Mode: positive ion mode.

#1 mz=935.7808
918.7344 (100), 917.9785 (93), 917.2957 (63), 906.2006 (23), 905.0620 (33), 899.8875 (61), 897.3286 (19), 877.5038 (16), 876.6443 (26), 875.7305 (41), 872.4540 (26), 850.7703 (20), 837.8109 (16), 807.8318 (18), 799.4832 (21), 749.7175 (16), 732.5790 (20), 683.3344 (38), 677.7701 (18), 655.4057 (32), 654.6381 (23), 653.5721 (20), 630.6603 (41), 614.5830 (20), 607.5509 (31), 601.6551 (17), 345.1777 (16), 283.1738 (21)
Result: Best ion formula, uncertain: C59H103N2O6+. Another ion of the same compound would help confirm this. Retention 1588 s.

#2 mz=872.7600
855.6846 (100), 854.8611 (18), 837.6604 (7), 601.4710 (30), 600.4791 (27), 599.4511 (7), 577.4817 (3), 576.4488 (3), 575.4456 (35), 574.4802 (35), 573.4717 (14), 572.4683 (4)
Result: Ion formula C55H100NO6+; adduct and structure open. The selected precursor is its M+2 isotope peak. Retention 1604 s.

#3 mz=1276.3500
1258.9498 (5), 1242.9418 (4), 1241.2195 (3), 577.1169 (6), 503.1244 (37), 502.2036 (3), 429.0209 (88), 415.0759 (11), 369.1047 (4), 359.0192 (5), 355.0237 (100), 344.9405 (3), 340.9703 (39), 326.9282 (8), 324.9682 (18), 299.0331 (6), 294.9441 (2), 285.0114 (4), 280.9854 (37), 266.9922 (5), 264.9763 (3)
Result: Reads as siloxane background ion. This scan alone may not settle the call. Retention 1565 s.

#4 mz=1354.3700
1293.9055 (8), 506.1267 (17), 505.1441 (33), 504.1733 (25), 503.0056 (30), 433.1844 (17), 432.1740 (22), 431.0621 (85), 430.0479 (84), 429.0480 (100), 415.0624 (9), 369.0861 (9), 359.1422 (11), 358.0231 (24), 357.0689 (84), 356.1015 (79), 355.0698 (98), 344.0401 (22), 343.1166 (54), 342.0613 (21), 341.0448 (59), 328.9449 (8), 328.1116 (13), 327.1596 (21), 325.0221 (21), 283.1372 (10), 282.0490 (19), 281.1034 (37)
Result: Reads as siloxane background ion. This scan alone may not settle the call. Retention 1583 s.

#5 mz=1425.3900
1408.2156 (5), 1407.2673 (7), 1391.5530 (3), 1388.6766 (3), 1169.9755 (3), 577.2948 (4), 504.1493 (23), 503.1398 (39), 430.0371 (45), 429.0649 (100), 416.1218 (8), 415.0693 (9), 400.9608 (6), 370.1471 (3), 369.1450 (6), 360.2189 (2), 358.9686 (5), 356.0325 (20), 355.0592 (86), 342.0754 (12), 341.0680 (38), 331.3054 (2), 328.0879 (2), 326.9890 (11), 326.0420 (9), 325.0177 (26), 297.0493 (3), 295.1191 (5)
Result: Reads as siloxane background ion. This scan alone may not settle the call. Retention 1597 s.

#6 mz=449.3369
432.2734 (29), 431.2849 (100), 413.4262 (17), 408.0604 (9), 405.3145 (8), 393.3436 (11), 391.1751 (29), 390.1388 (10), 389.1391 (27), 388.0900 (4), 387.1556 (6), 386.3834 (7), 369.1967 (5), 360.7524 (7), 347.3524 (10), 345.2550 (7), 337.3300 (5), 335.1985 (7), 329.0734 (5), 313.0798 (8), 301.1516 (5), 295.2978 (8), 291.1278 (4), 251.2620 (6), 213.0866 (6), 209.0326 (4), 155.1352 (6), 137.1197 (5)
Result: Best ion formula, uncertain: C26H45N2O4+. This scan alone may not settle the call. Much of the strong signal is not assigned to this ion. Retention 1560 s.

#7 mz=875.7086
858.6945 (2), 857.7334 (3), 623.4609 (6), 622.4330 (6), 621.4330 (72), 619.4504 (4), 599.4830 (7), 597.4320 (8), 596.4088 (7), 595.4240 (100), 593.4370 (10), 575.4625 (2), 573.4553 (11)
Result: Ion formula C55H96NaO6+; adduct and structure open. This scan alone may not settle the call. Much of the strong signal is not assigned to this ion. Retention 1606 s.

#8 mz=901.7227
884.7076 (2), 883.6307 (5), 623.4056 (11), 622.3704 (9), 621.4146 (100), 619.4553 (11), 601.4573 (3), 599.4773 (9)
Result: Best ion formula, uncertain: C57H98NaO6+. Retention 1609 s.

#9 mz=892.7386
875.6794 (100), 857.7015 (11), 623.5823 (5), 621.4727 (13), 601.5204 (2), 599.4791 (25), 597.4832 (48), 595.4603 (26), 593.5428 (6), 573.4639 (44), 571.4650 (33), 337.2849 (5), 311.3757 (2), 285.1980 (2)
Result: Mass differences fit H2O + NH3 to 857.7015. Ion formula C57H98NO6+; adduct and structure open. This scan alone may not settle the call. Retention 1568 s.

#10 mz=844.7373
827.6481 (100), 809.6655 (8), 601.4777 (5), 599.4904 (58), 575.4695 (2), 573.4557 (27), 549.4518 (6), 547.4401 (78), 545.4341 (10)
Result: Ion formula C53H98NO6+; adduct and structure open. This scan alone may not settle the call. Retention 1601 s.

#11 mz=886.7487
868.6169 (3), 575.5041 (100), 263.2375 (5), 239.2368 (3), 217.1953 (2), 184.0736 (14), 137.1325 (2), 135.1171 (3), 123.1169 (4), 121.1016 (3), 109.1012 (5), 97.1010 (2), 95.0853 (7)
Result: C55H100NO7+; most likely C55H96O7 as [M+NH4]+. No structure assigned. Class: Glycerolipids. Retention 1576 s.

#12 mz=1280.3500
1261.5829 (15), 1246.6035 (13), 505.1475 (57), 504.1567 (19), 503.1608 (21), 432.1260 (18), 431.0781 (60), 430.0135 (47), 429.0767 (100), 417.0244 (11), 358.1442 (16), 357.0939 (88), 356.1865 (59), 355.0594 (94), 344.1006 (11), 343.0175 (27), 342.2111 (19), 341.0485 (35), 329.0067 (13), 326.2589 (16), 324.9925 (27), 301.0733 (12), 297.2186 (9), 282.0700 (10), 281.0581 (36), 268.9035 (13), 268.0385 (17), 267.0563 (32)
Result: Reads as siloxane background ion. This scan alone may not settle the call. Retention 1566 s.

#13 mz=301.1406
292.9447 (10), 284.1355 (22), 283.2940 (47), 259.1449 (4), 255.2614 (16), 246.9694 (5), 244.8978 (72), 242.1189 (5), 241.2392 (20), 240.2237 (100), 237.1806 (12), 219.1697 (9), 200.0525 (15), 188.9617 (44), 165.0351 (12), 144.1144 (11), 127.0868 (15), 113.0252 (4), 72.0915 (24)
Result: Best ion formula, uncertain: C16H22NaO4+. This scan alone may not settle the call. Much of the strong signal is not assigned to this ion. Retention 1578 s.

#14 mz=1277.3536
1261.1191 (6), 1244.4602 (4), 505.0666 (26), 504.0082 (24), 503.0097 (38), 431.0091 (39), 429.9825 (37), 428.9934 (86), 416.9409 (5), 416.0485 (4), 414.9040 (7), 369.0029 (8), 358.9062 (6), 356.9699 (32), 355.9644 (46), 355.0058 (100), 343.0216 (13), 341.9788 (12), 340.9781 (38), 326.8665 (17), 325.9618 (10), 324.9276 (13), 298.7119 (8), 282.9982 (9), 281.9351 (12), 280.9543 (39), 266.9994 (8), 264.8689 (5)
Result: Reads as siloxane background ion. This scan alone may not settle the call. Retention 1562 s.

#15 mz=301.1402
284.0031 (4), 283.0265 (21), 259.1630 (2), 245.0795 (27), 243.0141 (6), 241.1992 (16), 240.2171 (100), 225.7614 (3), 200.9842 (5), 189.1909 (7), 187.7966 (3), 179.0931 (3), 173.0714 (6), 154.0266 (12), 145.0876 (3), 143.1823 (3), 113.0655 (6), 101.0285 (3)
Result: Ion formula C16H22NaO4+; adduct and structure open. Another ion of the same compound would help confirm this. Much of the strong signal is not assigned to this ion. Retention 1606 s.

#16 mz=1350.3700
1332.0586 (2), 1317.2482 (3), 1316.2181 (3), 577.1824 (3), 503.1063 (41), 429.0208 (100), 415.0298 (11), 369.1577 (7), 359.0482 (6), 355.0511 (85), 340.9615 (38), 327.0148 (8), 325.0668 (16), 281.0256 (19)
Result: Reads as siloxane background ion. This scan alone may not settle the call. Retention 1582 s.

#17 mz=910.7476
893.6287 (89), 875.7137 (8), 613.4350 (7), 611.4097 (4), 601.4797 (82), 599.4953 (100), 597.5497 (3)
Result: Best ion formula, uncertain: C57H100NO7+. This scan alone may not settle the call. Retention 1551 s.

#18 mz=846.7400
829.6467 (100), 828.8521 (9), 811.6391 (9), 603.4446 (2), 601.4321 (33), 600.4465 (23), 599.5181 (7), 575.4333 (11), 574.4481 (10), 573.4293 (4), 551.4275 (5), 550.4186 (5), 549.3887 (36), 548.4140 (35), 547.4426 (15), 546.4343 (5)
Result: Best ion formula, uncertain: C53H98NO6+. The selected precursor is its M+2 isotope peak. Retention 1603 s.

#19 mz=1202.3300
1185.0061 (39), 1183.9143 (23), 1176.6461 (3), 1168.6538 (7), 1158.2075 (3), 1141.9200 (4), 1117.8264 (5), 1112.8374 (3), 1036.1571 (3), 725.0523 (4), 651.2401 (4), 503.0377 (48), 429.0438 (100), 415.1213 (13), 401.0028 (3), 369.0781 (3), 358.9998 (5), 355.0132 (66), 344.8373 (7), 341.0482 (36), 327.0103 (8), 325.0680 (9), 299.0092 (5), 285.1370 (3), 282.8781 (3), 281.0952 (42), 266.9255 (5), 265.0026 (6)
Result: Reads as siloxane background ion. This scan alone may not settle the call. Retention 1555 s.

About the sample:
Source: Homo sapiens
Mass spectrometer: LTQ Velos ETD
Preparation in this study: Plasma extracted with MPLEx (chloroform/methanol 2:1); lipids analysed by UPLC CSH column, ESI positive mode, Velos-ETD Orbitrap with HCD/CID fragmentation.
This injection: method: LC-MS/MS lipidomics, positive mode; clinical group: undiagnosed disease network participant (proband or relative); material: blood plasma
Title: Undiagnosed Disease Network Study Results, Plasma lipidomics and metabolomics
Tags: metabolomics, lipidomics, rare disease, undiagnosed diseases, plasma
